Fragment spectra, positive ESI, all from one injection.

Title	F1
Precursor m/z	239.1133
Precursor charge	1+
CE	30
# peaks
mz 82.0525 abundance 18
mz 110.0714 abundance 96 assignment C5H8N3+
mz 118.0322 abundance 29
mz 122.0714 abundance 70 assignment C6H8N3+
mz 126.0663 abundance 11
mz 138.0658 abundance 16
mz 148.0866 abundance 10
mz 150.0660 abundance 60 assignment C7H8N3O+ loss of C3H7NO2
mz 166.0610 abundance 77 assignment C7H8N3O2+ loss of C3H7NO
mz 166.0973 abundance 32
mz 167.0926 abundance 322 assignment C7H11N4O+ loss of C3H4O2
mz 168.0959 abundance 28
mz 178.0610 abundance 56 assignment C8H8N3O2+ loss of C2H7NO
mz 192.1017 abundance 17
mz 193.1082 abundance 91 assignment C9H13N4O+ loss of CH2O2
mz 193.1332 abundance 18
mz 195.0875 abundance 979 assignment C8H11N4O2+ loss of C2H4O
mz 196.0912 abundance 78
mz 204.0764 abundance 14
mz 211.1187 abundance 46 assignment C9H15N4O2+ loss of CO
mz 221.1030 abundance 225 assignment C10H13N4O2+ loss of H2O
mz 222.0872 abundance 30
mz 222.1068 abundance 19
mz 239.1134 abundance 1000 assignment C10H15N4O3+ precursor
END
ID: Ion C10H15N4O3+, likely [M+H]+ of C10H14N4O3; structure open. Estimated probability 0.90. Observed at 4.7 min.
Candidates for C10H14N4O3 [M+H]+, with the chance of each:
CC(O)C1NC(=O)C(Cc2cnc[nH]2)NC1=O (in silico), p=16%
not listed, p=84%

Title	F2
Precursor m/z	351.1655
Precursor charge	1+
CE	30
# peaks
mz 70.0658 abundance 393 assignment C4H8N+
mz 72.0814 abundance 57 assignment C4H10N+
mz 81.0340 abundance 40 assignment C5H5O+
mz 84.0814 abundance 95 assignment C5H10N+
mz 86.0970 abundance 112 assignment C5H12N+
mz 89.1078 abundance 37
mz 110.0714 abundance 115 assignment C5H8N3+
mz 115.0867 abundance 271 assignment C5H11N2O+
mz 120.0809 abundance 1000 assignment C8H10N+
mz 121.0842 abundance 95
mz 126.0662 abundance 177 assignment C5H8N3O+
mz 128.0706 abundance 185 assignment C6H10NO2+
mz 132.1019 abundance 106 assignment C6H14NO2+
mz 146.0809 abundance 51 assignment C6H12NO3+
mz 147.0915 abundance 39
mz 149.0597 abundance 45 assignment C9H9O2+
mz 156.0766 abundance 117 assignment C6H10N3O2+
mz 160.0427 abundance 46
mz 166.0861 abundance 860 assignment C9H12NO2+
mz 167.0892 abundance 96
mz 169.0605 abundance 196 assignment C7H9N2O3+
mz 170.0810 abundance 243 assignment C8H12NO3+
mz 175.0864 abundance 229 assignment C10H11N2O+
mz 180.1015 abundance 48 assignment C10H14NO2+
mz 186.0871 abundance 58 assignment C7H12N3O3+
mz 188.0913 abundance 118 assignment C8H14NO4+
mz 195.0762 abundance 326 assignment C9H11N2O3+
mz 210.0583 abundance 41
mz 227.0660 abundance 147 assignment C9H11N2O5+
mz 235.0826 abundance 69 assignment C10H11N4O3+
mz 254.1110 abundance 78
mz 291.1333 abundance 122 assignment C15H19N2O4+ loss of CH4N2O
mz 304.1397 abundance 44
mz 309.1441 abundance 152 assignment C15H21N2O5+ loss of CH2N2
mz 335.1229 abundance 43
mz 351.1640 abundance 90 assignment C16H23N4O5+ precursor
END
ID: Ion C16H23N4O5+, likely [M+H]+ of C16H22N4O5; structure open. A better scan would help confirm this. Estimated probability 0.72. Observed at 4.8 min.

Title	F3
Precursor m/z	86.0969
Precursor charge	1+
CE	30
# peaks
mz 53.0031 abundance 20
mz 56.0504 abundance 30 assignment C3H6N+ loss of C2H6
mz 57.0582 abundance 122
mz 58.0660 abundance 49 assignment C3H8N+ loss of C2H4
mz 67.0550 abundance 10
mz 69.0706 abundance 643 assignment C5H9+ loss of NH3
mz 70.0659 abundance 245 assignment C4H8N+ loss of CH4
mz 70.0740 abundance 52
mz 86.0969 abundance 1000 assignment C5H12N+ precursor
END
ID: Ion C5H12N+, likely [M+H]+ of C5H11N; structure open. Estimated probability 0.82. Observed at 4.8 min.
Candidates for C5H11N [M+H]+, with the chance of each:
Piperidine, C1CCNCC1, p=32%
pentan-2-imine, CCCC(C)=N, p=9%
not listed, p=59%

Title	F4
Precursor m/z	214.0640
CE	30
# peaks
mz 53.0395 abundance 121 assignment C4H5+
mz 57.0707 abundance 108 assignment C4H9+
mz 70.0658 abundance 209 assignment C4H8N+
mz 72.0815 abundance 85 assignment C4H10N+
mz 74.0607 abundance 41 assignment C3H8NO+
mz 77.0388 abundance 26
mz 83.0609 abundance 61 assignment C4H7N2+
mz 84.0449 abundance 51 assignment C4H6NO+
mz 90.0918 abundance 54
mz 95.0495 abundance 134 assignment C6H7O+
mz 95.0608 abundance 105 assignment C5H7N2+
mz 105.0450 abundance 95 assignment C6H5N2+
mz 110.0715 abundance 69 assignment C5H8N3+
mz 116.0707 abundance 33
mz 123.0111 abundance 24
mz 125.0168 abundance 34
mz 140.0705 abundance 72 assignment C7H10NO2+ loss of CH2N2S
mz 141.0003 abundance 1000 assignment C6H5O2S+ loss of C2H7N3
mz 141.0657 abundance 30
mz 142.0038 abundance 65
mz 153.0657 abundance 21
mz 154.0648 abundance 43
mz 158.0269 abundance 596 assignment C6H8NO2S+ loss of C2H4N2
mz 159.0305 abundance 38
mz 166.0973 abundance 81 assignment C8H12N3O+ loss of OS
mz 167.1008 abundance 21
mz 168.0806 abundance 101
mz 168.9443 abundance 27
mz 169.0606 abundance 95
mz 170.0745 abundance 247 assignment C7H12N3S+ loss of CO2
mz 179.0811 abundance 27
mz 195.0760 abundance 41
mz 197.0918 abundance 39
mz 212.0945 abundance 707
mz 212.1028 abundance 100
mz 214.0641 abundance 163 assignment C8H12N3O2S+ precursor
END
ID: Ion C8H12N3O2S+, likely [M+H]+ of C8H11N3O2S; structure open. A better scan would help confirm this. Estimated probability 0.73. The spectrum may be mixed. Observed at 4.9 min.

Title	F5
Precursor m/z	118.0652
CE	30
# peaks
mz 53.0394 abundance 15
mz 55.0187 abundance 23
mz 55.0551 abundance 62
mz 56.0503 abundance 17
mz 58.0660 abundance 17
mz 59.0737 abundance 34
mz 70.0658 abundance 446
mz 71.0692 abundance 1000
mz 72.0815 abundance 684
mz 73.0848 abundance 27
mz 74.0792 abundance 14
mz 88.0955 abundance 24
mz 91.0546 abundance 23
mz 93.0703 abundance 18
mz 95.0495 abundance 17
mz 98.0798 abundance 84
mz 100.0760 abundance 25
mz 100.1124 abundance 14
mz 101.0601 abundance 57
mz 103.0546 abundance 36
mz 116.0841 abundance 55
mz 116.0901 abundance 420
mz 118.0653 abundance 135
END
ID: Ion formula probably C8H8N+. The call may need more than this one scan. Some main peaks are unassigned, so the spectrum may be mixed. The spectrum may be mixed. Observed at 4.9 min.

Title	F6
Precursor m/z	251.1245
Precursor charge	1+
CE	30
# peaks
mz 110.0714 abundance 24
mz 126.0662 abundance 1000 assignment C5H8N3O+
mz 127.0695 abundance 55
mz 162.0772 abundance 68 assignment C7H8N5+ loss of C3H7NO2
mz 204.0765 abundance 10
mz 232.0824 abundance 19
mz 234.0980 abundance 28
mz 235.0821 abundance 37
mz 249.1232 abundance 29
END
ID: Tentatively 5-methylcytosine, Cc1cnc(=O)[nH]c1N (C5H7N3O, [2M+H]+). Another ion of the same compound would help confirm this. Estimated probability 0.59. Observed at 5.0 min.

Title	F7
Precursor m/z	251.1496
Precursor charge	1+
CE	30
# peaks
mz 70.0659 abundance 87 assignment C4H8N+
mz 72.0814 abundance 74 assignment C4H10N+
mz 84.0813 abundance 110 assignment C5H10N+
mz 86.0968 abundance 97 assignment C5H12N+
mz 95.0607 abundance 88 assignment C5H7N2+
mz 110.0714 abundance 618 assignment C5H8N3+
mz 115.0868 abundance 60 assignment C5H11N2O+
mz 121.0285 abundance 63 assignment C7H5O2+
mz 126.0662 abundance 660 assignment C5H8N3O+
mz 136.0616 abundance 55
mz 137.0456 abundance 65 assignment C5H5N4O+
mz 148.0227 abundance 108
mz 162.0772 abundance 61
mz 163.1227 abundance 66 assignment C10H15N2+ loss of C2H4N2O2
mz 166.0609 abundance 210 assignment C7H8N3O2+ loss of C5H11N
mz 178.1338 abundance 116 assignment C10H16N3+ loss of C2H3NO2
mz 190.0607 abundance 65
mz 205.1081 abundance 99 assignment C10H13N4O+ loss of C2H6O
mz 206.0923 abundance 78 assignment C10H12N3O2+ loss of C2H7N
mz 207.0873 abundance 68 assignment C9H11N4O2+ loss of C3H8
mz 217.0714 abundance 99
mz 223.1549 abundance 198 assignment C11H19N4O+ loss of CO
mz 232.0825 abundance 656
mz 232.1178 abundance 82
mz 233.0847 abundance 106
mz 233.1021 abundance 103
mz 234.0580 abundance 70
mz 234.0879 abundance 106
mz 234.0980 abundance 107
mz 234.1231 abundance 68 assignment C12H16N3O2+ loss of NH3
mz 235.0707 abundance 64
mz 235.0819 abundance 509
mz 241.9872 abundance 85
mz 249.0978 abundance 55
mz 249.1231 abundance 166
mz 251.1499 abundance 1000 assignment C12H19N4O2+ precursor
END
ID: Ion formula probably C12H19N4O2+. May be an in-source fragment. Estimated probability 0.65. The spectrum may be mixed. Observed at 4.7 min.

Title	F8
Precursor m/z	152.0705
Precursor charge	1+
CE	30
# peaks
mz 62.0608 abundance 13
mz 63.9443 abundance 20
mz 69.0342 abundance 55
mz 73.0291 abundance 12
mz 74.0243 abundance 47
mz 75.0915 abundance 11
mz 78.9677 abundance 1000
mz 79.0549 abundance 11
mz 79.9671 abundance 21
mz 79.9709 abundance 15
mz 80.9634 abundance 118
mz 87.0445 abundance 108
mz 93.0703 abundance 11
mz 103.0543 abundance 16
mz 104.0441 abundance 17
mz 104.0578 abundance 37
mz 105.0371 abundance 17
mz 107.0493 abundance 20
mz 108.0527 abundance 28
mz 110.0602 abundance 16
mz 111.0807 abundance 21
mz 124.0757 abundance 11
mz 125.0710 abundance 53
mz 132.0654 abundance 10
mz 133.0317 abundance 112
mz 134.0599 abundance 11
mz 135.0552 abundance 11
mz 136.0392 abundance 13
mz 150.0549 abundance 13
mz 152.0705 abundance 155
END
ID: The ion is C8H10NO2+. Some main peaks are unassigned, so the spectrum may be mixed. Observed at 4.8 min.

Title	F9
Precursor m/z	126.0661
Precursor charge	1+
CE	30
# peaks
mz 83.0609 abundance 15 assignment C4H7N2+ loss of HNCO
mz 108.0559 abundance 7 assignment C5H6N3+ loss of H2O
mz 109.0399 abundance 22 assignment C5H5N2O+ loss of NH3
mz 126.0662 abundance 1000 assignment C5H8N3O+ precursor
END
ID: Tentatively 5-methylcytosine, Cc1cnc(=O)[nH]c1N (C5H7N3O, [M+H]+). Estimated probability 0.52. Observed at 4.9 min.
Candidates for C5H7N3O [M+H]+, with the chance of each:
5-methylcytosine, Cc1cnc(=O)[nH]c1N, p=52%
1-Methylcytosine, Cn1ccc(N)nc1=O, p=4%
not listed, p=44%

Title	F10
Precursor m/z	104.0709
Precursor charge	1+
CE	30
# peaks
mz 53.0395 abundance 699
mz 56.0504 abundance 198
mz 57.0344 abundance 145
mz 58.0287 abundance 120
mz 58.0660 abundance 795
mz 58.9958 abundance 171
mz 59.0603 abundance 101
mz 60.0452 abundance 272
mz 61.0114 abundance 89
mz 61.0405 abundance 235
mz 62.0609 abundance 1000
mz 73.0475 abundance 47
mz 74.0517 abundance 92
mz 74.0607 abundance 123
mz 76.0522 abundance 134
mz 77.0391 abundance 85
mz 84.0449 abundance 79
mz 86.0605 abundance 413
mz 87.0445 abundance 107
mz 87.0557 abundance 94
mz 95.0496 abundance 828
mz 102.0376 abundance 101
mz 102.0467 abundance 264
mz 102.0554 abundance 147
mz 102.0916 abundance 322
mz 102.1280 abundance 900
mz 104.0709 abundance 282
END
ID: Ion formula probably C4H10NO2+. A better scan would help confirm this. Observed at 4.7 min.

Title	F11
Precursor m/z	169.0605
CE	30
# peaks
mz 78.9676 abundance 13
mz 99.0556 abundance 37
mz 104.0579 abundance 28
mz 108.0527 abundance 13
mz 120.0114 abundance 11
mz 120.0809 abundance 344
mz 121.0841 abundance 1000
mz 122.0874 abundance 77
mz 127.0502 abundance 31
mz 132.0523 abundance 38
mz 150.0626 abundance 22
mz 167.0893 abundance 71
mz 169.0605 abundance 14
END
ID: The ion is C7H9N2O3+. A better scan would help confirm this. Some main peaks are unassigned, so the spectrum may be mixed. Observed at 5.0 min.

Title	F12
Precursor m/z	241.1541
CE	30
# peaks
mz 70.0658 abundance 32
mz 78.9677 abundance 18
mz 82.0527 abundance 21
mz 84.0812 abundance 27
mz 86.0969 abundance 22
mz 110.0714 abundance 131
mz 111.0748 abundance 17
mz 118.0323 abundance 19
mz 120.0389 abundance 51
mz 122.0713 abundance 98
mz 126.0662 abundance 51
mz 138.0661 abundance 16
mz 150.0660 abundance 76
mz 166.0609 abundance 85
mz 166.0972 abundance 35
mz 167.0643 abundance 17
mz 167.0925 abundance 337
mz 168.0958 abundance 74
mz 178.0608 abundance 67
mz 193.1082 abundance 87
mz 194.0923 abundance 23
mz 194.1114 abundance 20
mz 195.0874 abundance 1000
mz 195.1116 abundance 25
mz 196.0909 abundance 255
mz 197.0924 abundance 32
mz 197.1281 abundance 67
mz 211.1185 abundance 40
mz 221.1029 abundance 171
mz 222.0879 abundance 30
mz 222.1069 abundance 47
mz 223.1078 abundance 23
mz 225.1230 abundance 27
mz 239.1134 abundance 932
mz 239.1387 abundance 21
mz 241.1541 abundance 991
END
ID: No confident match or formula. Observed at 4.8 min.

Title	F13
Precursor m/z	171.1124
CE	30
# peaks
mz 58.0660 abundance 169 assignment C3H8N+
mz 70.0658 abundance 28 assignment C4H8N+
mz 71.0611 abundance 34 assignment C3H7N2+
mz 80.9634 abundance 41
mz 84.0449 abundance 28 assignment C4H6NO+ loss of C4H9NO
mz 86.0969 abundance 68 assignment C5H12N+ loss of C3H3NO2
mz 89.0714 abundance 24
mz 96.0685 abundance 58
mz 96.0811 abundance 72 assignment C6H10N+ loss of C2H5NO2
mz 98.0603 abundance 25 assignment C5H8NO+ loss of C3H7NO
mz 99.0556 abundance 616 assignment C4H7N2O+ loss of C4H8O
mz 100.0589 abundance 62
mz 109.0649 abundance 36 assignment C7H9O+ loss of CH6N2O
mz 109.0762 abundance 20
mz 114.0914 abundance 28 assignment C6H12NO+ loss of C2H3NO
mz 121.0841 abundance 30
mz 124.0870 abundance 27
mz 125.0709 abundance 230 assignment C6H9N2O+ loss of C2H6O
mz 125.1073 abundance 105 assignment C7H13N2+ loss of CH2O2
mz 126.0549 abundance 72 assignment C6H8NO2+ loss of C2H7N
mz 126.0913 abundance 67 assignment C7H12NO+ loss of CH3NO
mz 126.1008 abundance 31
mz 127.0502 abundance 406 assignment C5H7N2O2+ loss of C3H8
mz 128.0535 abundance 54
mz 128.0705 abundance 36 assignment C6H10NO2+ loss of C2H5N
mz 132.1018 abundance 32 assignment C6H14NO2+ loss of C2HN
mz 141.0656 abundance 63 assignment C6H9N2O2+ loss of C2H6
mz 142.0860 abundance 19
mz 152.0705 abundance 30
mz 153.0657 abundance 112
mz 153.1021 abundance 33 assignment C8H13N2O+ loss of H2O
mz 154.0861 abundance 47 assignment C8H12NO2+ loss of NH3
mz 154.1224 abundance 40
mz 169.0605 abundance 163
mz 169.0971 abundance 53
mz 171.1125 abundance 1000 assignment C8H15N2O2+ precursor
END
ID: Ion C8H15N2O2+, likely [M+H]+ of C8H14N2O2; structure open. Estimated probability 0.83. The spectrum may be mixed. Observed at 4.8 min.

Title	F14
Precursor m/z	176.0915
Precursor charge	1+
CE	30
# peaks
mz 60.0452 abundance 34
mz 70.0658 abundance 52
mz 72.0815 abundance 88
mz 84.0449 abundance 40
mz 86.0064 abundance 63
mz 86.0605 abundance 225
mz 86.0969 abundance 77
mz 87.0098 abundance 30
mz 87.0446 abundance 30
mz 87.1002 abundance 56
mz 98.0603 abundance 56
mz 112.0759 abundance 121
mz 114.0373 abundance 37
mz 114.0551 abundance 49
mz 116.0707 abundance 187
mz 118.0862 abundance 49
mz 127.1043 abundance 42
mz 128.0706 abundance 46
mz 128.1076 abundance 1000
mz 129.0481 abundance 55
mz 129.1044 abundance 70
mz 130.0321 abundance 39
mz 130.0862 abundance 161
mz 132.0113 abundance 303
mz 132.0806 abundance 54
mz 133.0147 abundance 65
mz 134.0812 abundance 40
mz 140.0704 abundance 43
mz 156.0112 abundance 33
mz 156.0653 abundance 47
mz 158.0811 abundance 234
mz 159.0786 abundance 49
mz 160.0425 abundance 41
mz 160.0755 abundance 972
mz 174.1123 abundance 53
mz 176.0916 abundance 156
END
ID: Ion C7H14NO4+, likely [M+H]+ of C7H13NO4; structure open. Observed at 5.0 min.

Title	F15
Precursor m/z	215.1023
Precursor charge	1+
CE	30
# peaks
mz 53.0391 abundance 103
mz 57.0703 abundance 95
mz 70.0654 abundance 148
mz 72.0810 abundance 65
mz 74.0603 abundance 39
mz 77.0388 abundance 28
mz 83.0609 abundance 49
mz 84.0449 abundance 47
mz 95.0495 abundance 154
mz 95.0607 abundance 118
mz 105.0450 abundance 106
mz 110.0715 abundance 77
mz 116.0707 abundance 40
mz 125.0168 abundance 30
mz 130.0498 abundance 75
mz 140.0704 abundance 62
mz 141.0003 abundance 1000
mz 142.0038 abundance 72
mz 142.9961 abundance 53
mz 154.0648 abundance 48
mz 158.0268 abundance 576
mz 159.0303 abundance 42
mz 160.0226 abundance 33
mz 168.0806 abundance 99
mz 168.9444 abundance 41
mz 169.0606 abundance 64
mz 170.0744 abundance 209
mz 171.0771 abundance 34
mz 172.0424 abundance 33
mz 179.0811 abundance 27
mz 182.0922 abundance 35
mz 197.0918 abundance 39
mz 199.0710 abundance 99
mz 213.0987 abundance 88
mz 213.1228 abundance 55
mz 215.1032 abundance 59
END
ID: Ion formula probably C9H15N2O4+. Another ion of the same compound would help confirm this. Some main peaks are unassigned, so the spectrum may be mixed. The spectrum may be mixed. Observed at 5.0 min.

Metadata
Organism or sample type: Mus musculus gut microbiota
MS platform: Thermo Q Exactive Orbitrap
Study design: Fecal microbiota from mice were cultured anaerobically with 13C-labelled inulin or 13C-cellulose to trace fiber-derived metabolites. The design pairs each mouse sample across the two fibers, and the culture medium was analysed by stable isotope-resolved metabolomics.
Dose: 4 g/L
Time: 24 h
Treatment: 13C-cellulose
Method: HILIC positive mode
Material: culture medium of fecal microbiota
Title: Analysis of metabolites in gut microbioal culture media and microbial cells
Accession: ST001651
